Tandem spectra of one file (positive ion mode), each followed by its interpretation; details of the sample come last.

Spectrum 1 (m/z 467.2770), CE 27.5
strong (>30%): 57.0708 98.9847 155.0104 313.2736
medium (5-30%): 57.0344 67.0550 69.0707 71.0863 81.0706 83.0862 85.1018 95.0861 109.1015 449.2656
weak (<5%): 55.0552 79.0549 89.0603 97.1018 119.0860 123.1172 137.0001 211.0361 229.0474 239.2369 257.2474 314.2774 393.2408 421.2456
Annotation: Ion formula probably C22H44O8P+. Likely class: Glycerophospholipids. (p = 0.68).
Peaks:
449.2656 C22H42O7P+ (loss of H2O)
313.2736 C19H37O3+
239.2369 C16H31O+
155.0104 C3H8O5P+
109.1015 C8H13+
98.9847 H4O4P+
95.0861 C7H11+
85.1018 C6H13+
83.0862 C6H11+
81.0706 C6H9+
71.0863 C5H11+
69.0707 C5H9+
67.0550 C5H7+
57.0708 C4H9+
57.0344 C3H5O+
55.0552 C4H7+

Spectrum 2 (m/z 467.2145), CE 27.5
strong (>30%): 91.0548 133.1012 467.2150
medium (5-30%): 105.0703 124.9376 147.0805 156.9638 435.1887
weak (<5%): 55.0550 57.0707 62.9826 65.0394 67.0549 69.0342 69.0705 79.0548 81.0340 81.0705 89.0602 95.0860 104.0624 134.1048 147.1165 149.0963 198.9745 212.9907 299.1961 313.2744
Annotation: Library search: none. Formula candidates: C22H35N4O3S2+, score 0.10. Small ions: 133.1012 C10H13+, 105.0703 C8H9+, 91.0548 C7H7+. Commonly read as 91.0548 (benzyl or tropylium), though other structures fit.

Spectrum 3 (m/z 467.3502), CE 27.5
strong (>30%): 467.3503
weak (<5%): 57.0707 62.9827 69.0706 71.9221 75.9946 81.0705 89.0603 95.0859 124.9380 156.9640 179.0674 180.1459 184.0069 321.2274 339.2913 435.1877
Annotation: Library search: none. No confident formula. Small ions: 95.0859 C7H11+, 89.0603 C4H9O2+, 81.0705 C6H9+. Commonly read as 89.0603 (polyethylene glycol unit), though other structures fit.

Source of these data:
Organism listed for the study: Sagittaria trifolia
MS platform: Q Exactive
Study: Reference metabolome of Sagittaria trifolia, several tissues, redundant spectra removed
